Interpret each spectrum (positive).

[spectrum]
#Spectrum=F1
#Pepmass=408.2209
(406.2652 | 0.17)
(405.2593 | 0.20)
(283.2063 | 0.25) "C20H27O+"
(266.1991 | 0.13)
(265.1945 | 0.20) "C20H25+"
(241.1962 | 0.17) "C18H25+"
(223.1462 | 0.22)
(209.1325 | 0.19) "C16H17+"
(199.1474 | 0.20) "C15H19+"
(197.1310 | 0.13)
(185.1313 | 0.21)
(183.1163 | 0.15) "C14H15+"
(175.1188 | 0.20)
(173.1316 | 0.22)
(171.1137 | 0.13)
(159.1162 | 0.52) "C12H15+"
(158.0923 | 0.17)
(157.1006 | 0.34) "C12H13+"
(145.1003 | 0.56) "C11H13+"
(143.0853 | 0.20) "C11H11+"
(133.1013 | 0.31) "C10H13+"
(131.0850 | 0.24) "C10H11+"
(129.0706 | 0.28) "C10H9+"
(126.0216 | 1.00) "C2H8NO3S+"
(117.0699 | 0.28) "C9H9+"
(108.0115 | 0.15) "C2H6NO2S+"
(105.0702 | 0.48) "C8H9+"
(95.0869 | 0.13)
Annotation: Tentative composition C22H34NO4S+. Estimated probability 0.84. Retention time: 353 s.

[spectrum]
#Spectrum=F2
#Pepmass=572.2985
(389.2993 | 0.07)
(388.2939 | 0.46)
(387.2904 | 1.00) "C25H39O3+"
(354.2833 | 0.08)
(313.2534 | 0.18) "C22H33O+"
(295.2403 | 0.14) "C15H36O3P+"
(268.2243 | 0.08)
(215.1752 | 0.10)
(201.1643 | 0.09) "C15H21+"
(195.0084 | 0.08)
(184.0731 | 0.52) "C5H15NO4P+"
(183.1161 | 0.08) "C14H15+"
(173.0222 | 0.17)
(161.1349 | 0.11)
(159.1154 | 0.14)
(145.1006 | 0.22) "C11H13+"
(143.0831 | 0.08)
(131.0860 | 0.20) "C10H11+"
(129.0698 | 0.12) "C10H9+"
(119.0846 | 0.16)
(117.0698 | 0.14) "C9H9+"
(105.0690 | 0.16) "C8H9+"
(104.1073 | 0.08) "C5H14NO+"
(98.9839 | 0.09) "H4O4P+"
(93.0690 | 0.08) "C7H9+"
(91.0564 | 0.09)
(88.0388 | 0.08) "C3H6NO2+"
(79.0549 | 0.09) "C6H7+"
Annotation: A weak lead: LPS 22:5, C28H46NO9P, [M+H]+. Estimated probability 0.63. Retention time: 358 s.

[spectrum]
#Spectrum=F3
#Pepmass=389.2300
(389.2304 | 1.00) "precursor"
(387.2054 | 0.02)
(376.2543 | 0.03)
(355.2597 | 0.10)
(337.2516 | 0.05)
(319.2401 | 0.03)
(245.1550 | 0.02)
(199.1480 | 0.04) "C15H19+"
(195.1388 | 0.03) "C12H19O2+"
(173.1319 | 0.02) "C13H17+"
(161.1323 | 0.02) "C12H17+"
(147.1160 | 0.05) "C11H15+"
(145.1018 | 0.04) "C11H13+"
(95.0865 | 0.05) "C7H11+"
(91.0534 | 0.03) "C7H7+"
Annotation: Tentative composition C21H34NaO5+. This ion alone may not settle the call. Estimated probability 0.77. Retention time: 364 s.

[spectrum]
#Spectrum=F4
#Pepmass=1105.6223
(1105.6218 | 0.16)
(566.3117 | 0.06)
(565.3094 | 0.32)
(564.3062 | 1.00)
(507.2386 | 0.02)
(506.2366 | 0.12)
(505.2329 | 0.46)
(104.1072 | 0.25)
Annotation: Tentative composition C56H96N2NaO14P2+. Some main peaks are unassigned, so the spectrum may be mixed. Retention time: 368 s.

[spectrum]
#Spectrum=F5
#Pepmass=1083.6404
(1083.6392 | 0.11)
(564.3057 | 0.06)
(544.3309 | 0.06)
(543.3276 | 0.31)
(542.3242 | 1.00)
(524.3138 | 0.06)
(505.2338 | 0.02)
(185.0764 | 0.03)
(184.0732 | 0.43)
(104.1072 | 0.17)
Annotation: Tentative composition C56H97N2O14P2+. Some main peaks are unassigned, so the spectrum may be mixed. Retention time: 370 s.

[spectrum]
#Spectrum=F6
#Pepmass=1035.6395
(1035.6385 | 0.28) "precursor"
(565.3083 | 0.02)
(564.3040 | 0.05)
(544.3318 | 0.05)
(543.3270 | 0.26)
(542.3243 | 0.87)
(524.3113 | 0.04)
(517.3086 | 0.03)
(516.3057 | 0.11)
(505.2347 | 0.02)
(496.3298 | 0.05)
(495.3277 | 0.26)
(494.3240 | 1.00) "C24H49NO7P+"
(476.3140 | 0.06) "C24H47NO6P+"
(457.2344 | 0.03)
(258.1094 | 0.02)
(185.0769 | 0.04)
(184.0732 | 0.68) "C5H15NO4P+"
(104.1073 | 0.27) "C5H14NO+"
Annotation: A weak lead: LPC 18:3, C26H48NO7P, [2M+H]+. This ion alone may not settle the call. Estimated probability 0.54. Retention time: 370 s.

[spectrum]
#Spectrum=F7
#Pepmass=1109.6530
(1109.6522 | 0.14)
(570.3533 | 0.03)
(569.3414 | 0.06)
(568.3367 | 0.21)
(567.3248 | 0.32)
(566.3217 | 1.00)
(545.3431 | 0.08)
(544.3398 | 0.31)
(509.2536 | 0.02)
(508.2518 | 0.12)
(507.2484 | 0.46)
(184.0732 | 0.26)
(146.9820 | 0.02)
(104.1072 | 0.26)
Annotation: Tentative composition C56H100N2NaO14P2+. Some main peaks are unassigned, so the spectrum may be mixed. Retention time: 386 s.

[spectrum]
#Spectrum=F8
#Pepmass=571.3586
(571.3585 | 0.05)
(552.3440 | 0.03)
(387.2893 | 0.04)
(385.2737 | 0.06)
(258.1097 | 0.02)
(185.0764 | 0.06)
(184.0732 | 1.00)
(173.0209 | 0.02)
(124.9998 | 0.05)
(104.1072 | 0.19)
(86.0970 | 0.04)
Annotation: Likely the lipid LPC 22:5 (C30H52NO7P, [M+H]+). The selected precursor is its M+1 isotope peak. Estimated probability 0.80. Retention time: 391 s.

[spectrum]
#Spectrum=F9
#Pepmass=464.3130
(445.2910 | 0.11)
(310.3114 | 0.08) "C20H40NO+"
(292.3022 | 0.08)
(285.2197 | 0.09)
(215.1800 | 0.10) "C16H23+"
(201.1621 | 0.15)
(185.1315 | 0.07)
(182.0809 | 0.56) "C9H12NO3+"
(173.1337 | 0.09)
(171.1132 | 0.12)
(165.0546 | 0.85) "C9H9O3+"
(159.1161 | 0.14) "C12H15+"
(157.1004 | 0.07) "C12H13+"
(147.0438 | 0.19) "C9H7O2+"
(145.1009 | 0.19) "C11H13+"
(136.0749 | 1.00) "C8H10NO+"
(135.1155 | 0.06)
(133.1003 | 0.12) "C10H13+"
(131.0863 | 0.30) "C10H11+"
(129.0696 | 0.14) "C10H9+"
(123.0442 | 0.24) "C7H7O2+"
(119.0856 | 0.14) "C9H11+"
(119.0497 | 0.15) "C8H7O+"
(117.0715 | 0.12)
(105.0700 | 0.06) "C8H9+"
(95.0858 | 0.08) "C7H11+"
(91.0543 | 0.15) "C7H7+"
(81.0693 | 0.08) "C6H9+"
Annotation: A weak lead: LPE O-18:2, C23H46NO6P, [M+H]+. A better scan would help confirm this. Estimated probability 0.69. Retention time: 425 s.

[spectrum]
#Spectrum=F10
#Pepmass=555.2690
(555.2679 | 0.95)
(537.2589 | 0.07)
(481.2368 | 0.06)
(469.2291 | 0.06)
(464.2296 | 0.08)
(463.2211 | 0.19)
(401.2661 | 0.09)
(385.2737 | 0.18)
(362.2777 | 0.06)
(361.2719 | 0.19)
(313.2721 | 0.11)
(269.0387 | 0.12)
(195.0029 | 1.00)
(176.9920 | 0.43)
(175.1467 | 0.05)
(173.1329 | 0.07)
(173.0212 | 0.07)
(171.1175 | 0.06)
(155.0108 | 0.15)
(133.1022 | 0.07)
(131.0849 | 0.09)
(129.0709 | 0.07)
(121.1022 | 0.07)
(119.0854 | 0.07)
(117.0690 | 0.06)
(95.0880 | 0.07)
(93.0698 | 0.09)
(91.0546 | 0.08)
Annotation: Fragments with one fitting formula: 173.1329 C13H17+, 119.0854 C9H11+, 93.0698 C7H9+, 91.0546 C7H7+. No confident formula. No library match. Retention time: 428 s.

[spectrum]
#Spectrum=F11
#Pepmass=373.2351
(373.2354 | 1.00) "precursor"
(371.2902 | 0.84)
(243.2129 | 0.27)
(229.1960 | 0.20) "C17H25+"
(215.1805 | 0.62) "C16H23+"
(201.1627 | 0.51)
(189.1636 | 0.29) "C14H21+"
(187.1462 | 0.22)
(175.1481 | 0.34) "C13H19+"
(173.1333 | 0.22) "C13H17+"
(163.1465 | 0.25)
(163.1118 | 0.26) "C11H15O+"
(161.1323 | 0.97) "C12H17+"
(159.1161 | 0.51) "C12H15+"
(149.1324 | 0.50) "C11H17+"
(147.1166 | 0.75) "C11H15+"
(145.1002 | 0.28)
(135.1163 | 0.66) "C10H15+"
(133.1003 | 0.70) "C10H13+"
(121.1012 | 0.51) "C9H13+"
(119.0856 | 0.46) "C9H11+"
(115.0749 | 0.27) "C6H11O2+"
(109.1021 | 0.49) "C8H13+"
(107.0855 | 0.42) "C8H11+"
(105.0702 | 0.33) "C8H9+"
(95.0861 | 0.55) "C7H11+"
(93.0709 | 0.23) "C7H9+"
(81.0709 | 0.43)
Annotation: C21H34NaO4+; most likely C21H34O4 as [M+Na]+. No structure assigned. Estimated probability 0.72. Retention time: 433 s.
Chance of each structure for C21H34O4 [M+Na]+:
- Tetrahydrocorticosterone, CC12CC(O)C3C(CCC4CC(O)CCC43C)C1CCC2C(=O)CO, p=0.28
- 3,16,17-trihydroxy-17-acetyl-androstane, CC(=O)C1(O)C(O)CC2C3CCC4CC(O)CCC4(C)C3CCC21C, p=0.07
- COC(=O)C1CC(O)C2C3CCC4CC(O)CCC4(C)C3CCC12C, p=0.06
- COC(=O)C1CCC2C3CCC4CC(O)CCC4(C)C3CC(O)C12C, p=0.05
- other, p=0.54

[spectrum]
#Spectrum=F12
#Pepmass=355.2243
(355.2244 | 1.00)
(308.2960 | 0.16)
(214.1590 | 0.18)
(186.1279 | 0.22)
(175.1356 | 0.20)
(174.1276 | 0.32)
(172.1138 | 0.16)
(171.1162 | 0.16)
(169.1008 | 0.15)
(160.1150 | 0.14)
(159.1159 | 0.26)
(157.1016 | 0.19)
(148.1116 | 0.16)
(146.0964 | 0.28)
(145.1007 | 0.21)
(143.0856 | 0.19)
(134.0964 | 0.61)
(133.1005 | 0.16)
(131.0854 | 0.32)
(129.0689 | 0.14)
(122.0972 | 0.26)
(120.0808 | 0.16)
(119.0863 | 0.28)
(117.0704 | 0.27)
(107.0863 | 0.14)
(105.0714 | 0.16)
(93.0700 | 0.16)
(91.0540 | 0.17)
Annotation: Fragments with one fitting formula: 174.1276 C12H16N+, 157.1016 C12H13+, 146.0964 C10H12N+, 143.0856 C11H11+, 134.0964 C9H12N+, 131.0854 C10H11+, 120.0808 C8H10N+, 117.0704 C9H9+, 93.0700 C7H9+, 91.0540 C7H7+. Commonly read as 120.0808 (phenylalanine immonium), 91.0540 (benzyl or tropylium), though other structures fit. No confident formula. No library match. Retention time: 441 s.

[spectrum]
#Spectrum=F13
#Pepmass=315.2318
(315.2319 | 0.28) "precursor"
(283.2059 | 0.15) "C20H27O+ (loss of CH4O)"
(265.1950 | 0.23) "C20H25+ (loss of CH6O2)"
(223.1474 | 0.19)
(199.1465 | 0.20)
(187.1474 | 0.17) "C14H19+"
(185.1326 | 0.17) "C14H17+"
(183.1167 | 0.15) "C14H15+"
(173.1322 | 0.42) "C13H17+"
(171.1169 | 0.35) "C13H15+"
(161.1323 | 0.17) "C12H17+"
(159.1167 | 0.74) "C12H15+"
(157.1017 | 0.35) "C12H13+"
(147.1167 | 0.27) "C11H15+"
(145.1009 | 0.83) "C11H13+"
(143.0853 | 0.33) "C11H11+"
(135.1169 | 0.16) "C10H15+"
(133.1011 | 0.69) "C10H13+"
(131.0853 | 1.00) "C10H11+"
(129.0701 | 0.29) "C10H9+"
(121.1014 | 0.23) "C9H13+"
(119.0858 | 0.51) "C9H11+"
(117.0699 | 0.63) "C9H9+"
(107.0854 | 0.21) "C8H11+"
(105.0699 | 0.69) "C8H9+"
(93.0700 | 0.22) "C7H9+"
(91.0545 | 0.52) "C7H7+"
(79.0551 | 0.16) "C6H7+"
Annotation: A weak lead: FA 20:5;O methyl ester, C21H32O3, [M+H-H2O]+. Estimated probability 0.68. Retention time: 441 s.

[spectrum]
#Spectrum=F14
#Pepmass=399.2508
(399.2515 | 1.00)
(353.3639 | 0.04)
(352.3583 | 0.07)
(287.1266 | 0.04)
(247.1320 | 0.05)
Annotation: Ion formula C23H36NaO4+; adduct and structure open. This ion alone may not settle the call. Retention time: 443 s.

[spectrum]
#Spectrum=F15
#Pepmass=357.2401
(357.2393 | 1.00) "precursor"
(355.2816 | 0.03)
(245.1154 | 0.05) "C13H18NaO3+"
(171.1165 | 0.03) "C13H15+"
(133.1012 | 0.03) "C10H13+"
(78.9847 | 0.04)
Annotation: C21H34NaO3+; most likely C21H34O3 as [M+Na]+. No structure assigned. Estimated probability 0.72. Retention time: 460 s.

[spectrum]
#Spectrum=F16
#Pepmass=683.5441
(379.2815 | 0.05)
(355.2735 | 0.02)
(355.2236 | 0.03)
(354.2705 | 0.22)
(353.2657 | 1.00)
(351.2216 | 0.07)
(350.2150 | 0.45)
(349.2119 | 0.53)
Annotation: Ion formula C38H76NaO8+; adduct and structure open. A better scan would help confirm this. Retention time: 484 s.

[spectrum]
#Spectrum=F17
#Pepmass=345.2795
(345.2795 | 0.29) "precursor"
(203.1792 | 0.15) "C15H23+"
(175.1483 | 0.13) "C13H19+"
(173.1324 | 0.20) "C13H17+"
(171.1161 | 0.12) "C13H15+"
(169.1013 | 0.13) "C13H13+"
(161.1329 | 0.19) "C12H17+"
(159.1167 | 0.17) "C12H15+"
(157.1015 | 0.13) "C12H13+"
(147.1161 | 0.24) "C11H15+"
(145.1010 | 0.40) "C11H13+"
(143.0860 | 0.17) "C11H11+"
(135.1161 | 0.12) "C10H15+"
(133.1011 | 0.64) "C10H13+"
(132.0921 | 0.12)
(131.0862 | 0.73) "C10H11+"
(121.1007 | 0.12) "C9H13+"
(120.0916 | 0.12)
(119.0855 | 0.96) "C9H11+"
(117.0694 | 0.27) "C9H9+"
(109.1001 | 0.13)
(107.0856 | 0.22) "C8H11+"
(105.0702 | 1.00) "C8H9+"
(95.0856 | 0.18) "C7H11+"
(93.0710 | 0.27)
(91.0547 | 0.56) "C7H7+"
(81.0709 | 0.18) "C6H9+"
(79.0554 | 0.13)
Annotation: A weak lead: FA 22:4;O methyl ester, C23H38O3, [M+H-H2O]+. Estimated probability 0.56. Retention time: 492 s.

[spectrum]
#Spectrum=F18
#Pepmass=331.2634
(331.2633 | 0.90) "precursor"
(247.1675 | 0.17)
(235.1693 | 0.19) "C15H23O2+ (loss of C7H12)"
(203.1786 | 0.23) "C15H23+"
(189.1629 | 0.24) "C14H21+"
(175.1481 | 0.52) "C13H19+"
(173.1328 | 0.24) "C13H17+"
(163.1488 | 0.22) "C12H19+"
(161.1318 | 0.61) "C12H17+"
(159.1170 | 0.28) "C12H15+"
(149.1310 | 0.33)
(147.1167 | 0.67) "C11H15+"
(145.1021 | 0.41) "C11H13+"
(143.0862 | 0.17) "C11H11+"
(135.1176 | 0.55) "C10H15+"
(133.1013 | 1.00) "C10H13+"
(131.0858 | 0.34) "C10H11+"
(121.1012 | 0.57) "C9H13+"
(120.0887 | 0.19)
(119.0861 | 0.69) "C9H11+"
(109.1008 | 0.44) "C8H13+"
(107.0856 | 0.50) "C8H11+"
(105.0701 | 0.83) "C8H9+"
(95.0854 | 0.64) "C7H11+"
(93.0703 | 0.39) "C7H9+"
(91.0546 | 0.60) "C7H7+"
(81.0704 | 0.45) "C6H9+"
(79.0550 | 0.24) "C6H7+"
Annotation: C22H35O2+; most likely C22H34O2 as [M+H]+. No structure assigned. Estimated probability 0.79. Retention time: 493 s.

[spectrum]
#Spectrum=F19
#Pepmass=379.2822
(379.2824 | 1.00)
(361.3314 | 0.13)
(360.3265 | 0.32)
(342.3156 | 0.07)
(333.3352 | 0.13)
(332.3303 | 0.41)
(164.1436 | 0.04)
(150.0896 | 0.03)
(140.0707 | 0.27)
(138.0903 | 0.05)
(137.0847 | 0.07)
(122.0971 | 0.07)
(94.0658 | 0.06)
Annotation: Fragments with one fitting formula: 164.1436 C11H18N+, 140.0707 C7H10NO2+. No confident formula. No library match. Retention time: 508 s.

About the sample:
Sample origin: Kyphosus vaigiensis
MS platform: maXis
Study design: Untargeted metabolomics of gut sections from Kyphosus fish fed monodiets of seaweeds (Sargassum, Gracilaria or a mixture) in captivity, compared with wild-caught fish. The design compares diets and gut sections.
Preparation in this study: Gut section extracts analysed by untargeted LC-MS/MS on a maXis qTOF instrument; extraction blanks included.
Sample metadata: material: gut (foregut or midgut); treatment: mixed Sargassum and Gracilaria diet; setting: farmed
Title: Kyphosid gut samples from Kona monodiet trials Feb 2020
